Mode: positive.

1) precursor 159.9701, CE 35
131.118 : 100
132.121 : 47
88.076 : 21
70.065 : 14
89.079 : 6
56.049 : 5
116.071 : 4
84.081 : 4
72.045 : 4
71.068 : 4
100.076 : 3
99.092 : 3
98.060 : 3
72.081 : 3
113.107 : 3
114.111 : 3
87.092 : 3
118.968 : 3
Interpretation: Formula: undetermined. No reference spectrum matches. Elutes at 9.7 min.

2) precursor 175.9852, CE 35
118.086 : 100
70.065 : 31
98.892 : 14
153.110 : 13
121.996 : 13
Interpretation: Formula: undetermined. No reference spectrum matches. Elutes at 9.5 min.

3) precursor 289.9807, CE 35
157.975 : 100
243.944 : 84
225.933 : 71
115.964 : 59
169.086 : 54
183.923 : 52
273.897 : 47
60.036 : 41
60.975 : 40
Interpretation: Reads as inorganic or metal-containing ion. Elutes at 9.4 min.

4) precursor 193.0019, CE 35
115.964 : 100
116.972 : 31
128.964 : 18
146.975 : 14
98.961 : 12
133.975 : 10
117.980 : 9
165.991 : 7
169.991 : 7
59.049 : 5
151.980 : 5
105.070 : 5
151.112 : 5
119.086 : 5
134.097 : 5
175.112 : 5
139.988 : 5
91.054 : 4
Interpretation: Reads as inorganic or metal-containing ion. The spectrum may be mixed. Elutes at 14.4 min.

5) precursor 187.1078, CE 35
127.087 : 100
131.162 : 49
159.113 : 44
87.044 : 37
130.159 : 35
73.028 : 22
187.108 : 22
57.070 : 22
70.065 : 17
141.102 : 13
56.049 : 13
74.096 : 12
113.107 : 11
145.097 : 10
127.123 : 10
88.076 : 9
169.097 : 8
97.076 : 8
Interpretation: Likely formula C8H14N2O3 ([M+H]+, ion C8H15N2O3+). The spectrum may be mixed. Elutes at 11.6 min.
Assigned peaks: m/z 187.108 C8H15N2O3+ precursor; m/z 169.097 C8H13N2O2+; m/z 159.113 C7H15N2O2+; m/z 145.097 C6H13N2O2+; m/z 141.102 C7H13N2O+; m/z 127.087 C6H11N2O+; m/z 113.107 C6H13N2+; m/z 97.076 C5H9N2+; m/z 88.076 C4H10NO+; m/z 87.044 C4H7O2+; m/z 74.096 C4H12N+; m/z 73.028 C3H5O2+; m/z 70.065 C4H8N+; m/z 57.070 C4H9+; m/z 56.049 C3H6N+

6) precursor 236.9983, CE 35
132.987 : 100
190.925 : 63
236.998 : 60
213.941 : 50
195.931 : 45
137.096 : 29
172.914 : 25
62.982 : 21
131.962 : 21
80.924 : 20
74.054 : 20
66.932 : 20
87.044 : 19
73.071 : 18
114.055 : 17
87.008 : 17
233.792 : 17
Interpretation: Reads as inorganic or metal-containing ion. Elutes at 12.0 min.

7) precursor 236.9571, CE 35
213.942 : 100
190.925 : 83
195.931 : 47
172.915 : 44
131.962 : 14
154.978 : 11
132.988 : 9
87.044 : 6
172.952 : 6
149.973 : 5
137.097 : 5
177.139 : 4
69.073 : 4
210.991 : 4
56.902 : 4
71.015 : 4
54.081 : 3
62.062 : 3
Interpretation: Reads as inorganic or metal-containing ion. Elutes at 10.1 min.

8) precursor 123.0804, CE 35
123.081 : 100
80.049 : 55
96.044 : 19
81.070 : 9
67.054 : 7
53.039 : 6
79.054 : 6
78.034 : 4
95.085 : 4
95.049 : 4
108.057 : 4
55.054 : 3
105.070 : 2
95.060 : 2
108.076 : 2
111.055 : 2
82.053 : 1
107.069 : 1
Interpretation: Ion formula probably C8H11O+. This spectrum alone may not be enough to confirm it. The spectrum may be mixed. Elutes at 13.4 min.

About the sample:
Source: Homo sapiens
Instrument: Thermo Orbitrap Fusion Lumos Tribrid
Clinical group: leukemia
Material: pre-infusion CD19 CAR-T cells
Method: HILIC positive mode
Sample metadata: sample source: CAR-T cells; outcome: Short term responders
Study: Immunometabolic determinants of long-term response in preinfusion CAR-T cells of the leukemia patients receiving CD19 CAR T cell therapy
